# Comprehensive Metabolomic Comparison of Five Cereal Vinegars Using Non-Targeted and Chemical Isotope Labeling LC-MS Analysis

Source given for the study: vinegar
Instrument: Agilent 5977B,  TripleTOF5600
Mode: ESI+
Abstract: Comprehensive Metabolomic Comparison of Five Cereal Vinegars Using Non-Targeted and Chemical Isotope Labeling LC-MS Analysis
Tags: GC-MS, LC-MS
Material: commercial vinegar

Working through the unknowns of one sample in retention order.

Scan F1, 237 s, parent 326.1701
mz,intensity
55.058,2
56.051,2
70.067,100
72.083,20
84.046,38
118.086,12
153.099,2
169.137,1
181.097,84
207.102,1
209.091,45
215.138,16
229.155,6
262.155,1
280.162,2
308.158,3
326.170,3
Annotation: Composition C15H24N3O5+; not identified further.
Peak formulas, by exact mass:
- 84.046: C4H6NO+
- 118.086: C5H12NO2+
- 181.097: C9H13N2O2+
- 209.091: C10H13N2O3+
- 229.155: C11H21N2O3+ (C4H3NO2 lost)
- 326.170: precursor
Ranked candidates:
- Glu-Pro-Val, CC(C)C(NC(=O)C1CCCN1C(=O)C(N)CCC(=O)O)C(=O)O as [M+H-H2O]+: 0.17
- CC(C)C(NC(=O)C1CCCN1C(=O)C1CCC(=O)N1)C(=O)O as [M+H]+ (in silico): 0.05
- CCCC(NC(=O)C1CCCN1C(=O)C1CCC(=O)N1)C(=O)O as [M+H]+ (in silico): 0.03
- something else: 0.75

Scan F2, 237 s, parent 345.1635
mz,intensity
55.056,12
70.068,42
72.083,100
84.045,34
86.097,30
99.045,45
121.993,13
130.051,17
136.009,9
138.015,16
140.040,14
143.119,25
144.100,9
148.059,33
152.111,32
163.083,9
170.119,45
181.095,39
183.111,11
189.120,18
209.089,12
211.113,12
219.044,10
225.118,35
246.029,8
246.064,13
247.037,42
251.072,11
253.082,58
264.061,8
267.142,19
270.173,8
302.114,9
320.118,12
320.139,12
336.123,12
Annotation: Mass differences fit C6H10O5 to 183.111. By mass alone: 143.119 C7H15N2O+, 130.051 C5H8NO3+, 99.045 C5H7O2+, 86.097 C5H12N+, 84.045 C4H6NO+. Commonly read as 86.097 (leucine or isoleucine immonium), 84.045 (glutamate or glutamine fragment), though other structures fit. No confident formula. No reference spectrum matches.

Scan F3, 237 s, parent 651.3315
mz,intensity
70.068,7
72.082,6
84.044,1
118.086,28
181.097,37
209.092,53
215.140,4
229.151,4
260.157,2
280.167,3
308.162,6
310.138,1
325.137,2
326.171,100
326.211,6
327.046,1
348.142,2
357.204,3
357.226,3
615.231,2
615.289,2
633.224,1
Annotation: Best ion formula, uncertain: C30H47N6O10+. This ion alone may not settle the call.
Peak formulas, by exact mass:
- 72.082: C4H10N+
- 118.086: C5H12NO2+
- 181.097: C9H13N2O2+
- 209.092: C10H13N2O3+
- 215.140: C10H19N2O3+
- 326.171: C15H24N3O5+
- 326.211: C21H28NO2+

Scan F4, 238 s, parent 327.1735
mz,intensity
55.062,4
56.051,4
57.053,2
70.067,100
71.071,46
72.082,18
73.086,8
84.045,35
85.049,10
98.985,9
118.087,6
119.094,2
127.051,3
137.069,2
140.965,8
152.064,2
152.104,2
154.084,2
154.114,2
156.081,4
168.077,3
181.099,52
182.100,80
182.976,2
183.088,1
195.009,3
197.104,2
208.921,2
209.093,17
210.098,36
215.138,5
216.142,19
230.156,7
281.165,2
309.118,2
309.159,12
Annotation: Best ion formula, uncertain: C15H24N3O5+. What was isolated is the M+1 isotope of that ion.

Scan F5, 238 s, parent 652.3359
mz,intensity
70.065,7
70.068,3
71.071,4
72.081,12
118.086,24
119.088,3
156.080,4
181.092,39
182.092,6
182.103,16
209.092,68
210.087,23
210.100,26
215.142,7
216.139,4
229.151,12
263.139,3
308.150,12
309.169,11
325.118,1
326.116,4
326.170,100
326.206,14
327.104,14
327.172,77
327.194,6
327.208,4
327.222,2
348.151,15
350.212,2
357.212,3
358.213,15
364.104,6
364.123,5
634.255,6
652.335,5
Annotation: By mass alone: 118.086 C5H12NO2+, 72.081 C4H10N+, 70.065 C4H8N+. No confident formula. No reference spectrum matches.

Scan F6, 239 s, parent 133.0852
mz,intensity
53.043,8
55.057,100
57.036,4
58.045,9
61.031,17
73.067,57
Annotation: Ion C6H13O3+, likely [M+H]+ of C6H12O3; structure open. Much of the strong signal is not assigned to this ion.

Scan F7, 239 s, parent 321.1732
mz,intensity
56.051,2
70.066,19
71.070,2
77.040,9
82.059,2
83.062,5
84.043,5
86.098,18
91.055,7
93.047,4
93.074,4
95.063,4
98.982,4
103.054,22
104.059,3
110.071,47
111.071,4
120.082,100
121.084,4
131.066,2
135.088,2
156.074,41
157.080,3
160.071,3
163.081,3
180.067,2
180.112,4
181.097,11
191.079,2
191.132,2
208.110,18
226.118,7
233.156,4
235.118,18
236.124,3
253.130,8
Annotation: By mass alone: 120.082 C8H10N+, 103.054 C8H7+, 91.055 C7H7+, 70.066 C4H8N+. Commonly read as 120.082 (phenylalanine immonium), 70.066 (proline immonium), though other structures fit. No confident formula. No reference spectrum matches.

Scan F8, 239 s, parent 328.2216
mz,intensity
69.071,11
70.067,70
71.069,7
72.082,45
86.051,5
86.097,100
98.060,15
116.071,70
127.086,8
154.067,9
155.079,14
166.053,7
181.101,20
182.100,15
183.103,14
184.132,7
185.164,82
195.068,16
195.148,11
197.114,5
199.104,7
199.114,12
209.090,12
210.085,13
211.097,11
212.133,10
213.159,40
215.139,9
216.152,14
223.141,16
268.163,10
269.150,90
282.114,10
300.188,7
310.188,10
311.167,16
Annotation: Best ion formula, uncertain: C16H30N3O4+.
Peak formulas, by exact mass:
- 72.082: C4H10N+
- 86.097: C5H12N+
- 98.060: C5H8NO+
- 116.071: C5H10NO2+
- 127.086: C6H11N2O+
- 181.101: C14H13+
- 183.103: C10H15O3+
- 185.164: C10H21N2O+
- 211.097: C11H15O4+
- 213.159: C11H21N2O2+
- 215.139: C10H19N2O3+
- 216.152: C15H20O+•
- 269.150: C13H21N2O4+ (C3H9N lost)
- 310.188: C16H26N2O4+•
Ranked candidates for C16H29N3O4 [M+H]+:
- Leu-Val-Pro, CC(C)CC(N)C(=O)NC(C(=O)N1CCCC1C(=O)O)C(C)C: 0.15
- Ile-Val-Pro, CCC(C)C(N)C(=O)NC(C(=O)N1CCCC1C(=O)O)C(C)C: 0.13
- Val-Ile-Pro, CCC(C)C(NC(=O)C(N)C(C)C)C(=O)N1CCCC1C(=O)O: 0.07
- something else: 0.65

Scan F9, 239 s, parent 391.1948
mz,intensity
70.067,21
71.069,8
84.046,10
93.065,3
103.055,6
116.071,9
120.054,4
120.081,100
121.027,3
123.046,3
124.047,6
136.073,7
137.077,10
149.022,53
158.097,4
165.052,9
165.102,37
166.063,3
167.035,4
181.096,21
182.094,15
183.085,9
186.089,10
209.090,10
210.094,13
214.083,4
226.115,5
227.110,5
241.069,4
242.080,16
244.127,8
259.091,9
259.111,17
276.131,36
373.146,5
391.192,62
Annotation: By mass alone: 120.081 C8H10N+, 116.071 C5H10NO2+, 103.055 C8H7+, 84.046 C4H6NO+. Commonly read as 120.081 (phenylalanine immonium), though other structures fit. No confident formula. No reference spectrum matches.

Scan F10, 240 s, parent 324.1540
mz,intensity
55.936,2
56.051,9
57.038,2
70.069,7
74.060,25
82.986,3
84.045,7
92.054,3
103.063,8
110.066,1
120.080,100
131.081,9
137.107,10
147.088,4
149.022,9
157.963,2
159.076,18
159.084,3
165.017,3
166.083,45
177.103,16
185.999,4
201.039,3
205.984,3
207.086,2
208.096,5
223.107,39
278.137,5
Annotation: [M+H]+ of C15H21N3O5; probably Thr-Gly-Phe, CC(O)C(N)C(=O)NCC(=O)NC(Cc1ccccc1)C(=O)O or a near isomer.
Peak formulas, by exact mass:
- 74.060: C3H8NO+
- 84.045: C4H6NO+
- 120.080: C8H10N+
- 131.081: C5H11N2O2+
- 137.107: C8H13N2+
- 166.083: C4H12N3O4+
- 177.103: C10H13N2O+
- 208.096: C11H14NO3+
- 223.107: C11H15N2O3+
Ranked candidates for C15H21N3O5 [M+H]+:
- Thr-Gly-Phe, CC(O)C(N)C(=O)NCC(=O)NC(Cc1ccccc1)C(=O)O: 0.72
- something else: 0.28

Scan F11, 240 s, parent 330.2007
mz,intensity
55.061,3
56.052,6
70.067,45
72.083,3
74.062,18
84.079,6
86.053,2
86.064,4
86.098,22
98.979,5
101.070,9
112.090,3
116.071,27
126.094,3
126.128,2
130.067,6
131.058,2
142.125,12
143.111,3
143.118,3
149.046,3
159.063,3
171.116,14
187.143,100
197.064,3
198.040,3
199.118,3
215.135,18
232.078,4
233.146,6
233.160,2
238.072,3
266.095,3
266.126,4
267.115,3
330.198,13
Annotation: Best ion formula, uncertain: C15H28N3O5+. This spectrum alone may not be enough to confirm it.

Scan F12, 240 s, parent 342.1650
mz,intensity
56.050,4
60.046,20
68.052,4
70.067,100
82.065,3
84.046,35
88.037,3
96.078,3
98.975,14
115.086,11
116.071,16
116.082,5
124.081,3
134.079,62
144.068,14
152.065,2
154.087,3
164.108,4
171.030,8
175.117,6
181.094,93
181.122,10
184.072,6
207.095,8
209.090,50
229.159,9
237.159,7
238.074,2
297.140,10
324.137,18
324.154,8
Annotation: Ion C15H24N3O6+, likely [M+H]+ of C15H23N3O6; structure open.

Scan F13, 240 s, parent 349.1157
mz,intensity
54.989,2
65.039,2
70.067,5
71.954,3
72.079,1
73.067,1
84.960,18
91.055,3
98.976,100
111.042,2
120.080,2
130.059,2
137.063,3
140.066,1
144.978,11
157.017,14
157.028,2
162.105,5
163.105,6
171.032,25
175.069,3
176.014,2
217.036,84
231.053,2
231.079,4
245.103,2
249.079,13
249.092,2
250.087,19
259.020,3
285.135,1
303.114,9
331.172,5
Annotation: Ranked ion formulas (unconfirmed): C12H21N4O6S+ (76% of fragment height). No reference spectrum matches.

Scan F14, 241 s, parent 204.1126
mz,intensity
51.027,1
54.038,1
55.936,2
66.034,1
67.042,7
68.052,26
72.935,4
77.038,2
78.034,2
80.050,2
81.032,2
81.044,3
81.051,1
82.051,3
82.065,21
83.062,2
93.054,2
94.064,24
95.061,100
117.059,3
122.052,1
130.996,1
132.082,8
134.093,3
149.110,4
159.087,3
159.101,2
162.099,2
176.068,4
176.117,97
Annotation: Ion C11H14N3O+, likely [M+H]+ of C11H13N3O; structure open. This scan alone may not settle the call.
Peak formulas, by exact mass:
- 82.065: C5H8N+
- 94.064: C6H8N+
- 95.061: C5H7N2+
- 132.082: C9H10N+ (C2H4N2O lost)

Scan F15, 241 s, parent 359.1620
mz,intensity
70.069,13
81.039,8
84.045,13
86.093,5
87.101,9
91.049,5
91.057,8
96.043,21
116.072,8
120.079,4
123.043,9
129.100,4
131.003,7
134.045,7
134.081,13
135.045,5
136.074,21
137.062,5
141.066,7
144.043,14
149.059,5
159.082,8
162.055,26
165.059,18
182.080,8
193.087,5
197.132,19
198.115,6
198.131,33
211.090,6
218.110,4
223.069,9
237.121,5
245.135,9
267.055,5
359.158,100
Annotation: By mass alone: 141.066 C6H9N2O2+, 134.081 C5H12NO3+, 84.045 C4H6NO+. Commonly read as 84.045 (glutamate or glutamine fragment), though other structures fit. No confident formula. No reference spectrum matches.

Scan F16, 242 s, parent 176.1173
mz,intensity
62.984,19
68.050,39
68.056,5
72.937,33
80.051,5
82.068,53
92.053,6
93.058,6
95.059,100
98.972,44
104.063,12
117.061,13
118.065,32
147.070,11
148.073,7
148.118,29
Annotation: By mass alone: 118.065 C8H8N+, 80.051 C5H6N+, 68.050 C4H6N+. No confident formula. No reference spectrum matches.
